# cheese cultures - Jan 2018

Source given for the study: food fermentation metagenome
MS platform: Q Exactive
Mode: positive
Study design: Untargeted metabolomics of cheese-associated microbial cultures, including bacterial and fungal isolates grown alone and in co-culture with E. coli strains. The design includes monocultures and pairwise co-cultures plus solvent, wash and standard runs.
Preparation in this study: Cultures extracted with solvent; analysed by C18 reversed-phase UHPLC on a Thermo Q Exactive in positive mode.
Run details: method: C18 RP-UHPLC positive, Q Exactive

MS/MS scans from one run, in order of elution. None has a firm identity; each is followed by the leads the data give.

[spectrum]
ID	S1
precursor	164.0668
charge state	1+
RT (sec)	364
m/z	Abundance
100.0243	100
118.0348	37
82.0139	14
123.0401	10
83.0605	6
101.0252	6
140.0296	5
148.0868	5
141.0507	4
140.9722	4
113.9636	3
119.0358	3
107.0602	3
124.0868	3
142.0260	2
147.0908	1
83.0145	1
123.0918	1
Likely magnesium adduct ion: MgC6H10N3O+. (p = 0.56)

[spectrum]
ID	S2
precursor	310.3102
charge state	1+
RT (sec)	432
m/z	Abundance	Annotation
310.3089	100	C20H40NO+ (precursor)
269.2083	35
268.2992	33	C18H38N+
222.9049	12
83.0857	12	C6H11+
97.1009	11	C7H13+
69.0700	8	C5H9+
84.9597	8
55.0547	8	C4H7+
57.0702	8	C4H9+
60.0450	7	C2H6NO+
71.0859	7	C5H11+
50.0280	6
C20H40NO+; most likely C20H39NO as [M+H]+. No structure assigned. (p = 0.75).
Structure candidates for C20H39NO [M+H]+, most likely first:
  N-[(Z)-octadec-9-enyl]acetamide, CCCCCCCCC=CCCCCCCCCNC(C)=O, p=0.13
  something else, p=0.87

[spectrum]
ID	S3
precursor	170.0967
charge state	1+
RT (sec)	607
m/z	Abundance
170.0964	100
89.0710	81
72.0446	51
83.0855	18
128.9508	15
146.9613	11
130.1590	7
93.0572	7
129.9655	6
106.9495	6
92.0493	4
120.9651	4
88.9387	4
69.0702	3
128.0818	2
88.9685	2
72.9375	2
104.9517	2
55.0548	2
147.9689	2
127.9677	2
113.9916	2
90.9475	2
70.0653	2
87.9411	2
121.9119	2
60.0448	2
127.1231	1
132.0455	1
Composition C12H12N+; not identified further. Much of the strong signal is not assigned to this ion.
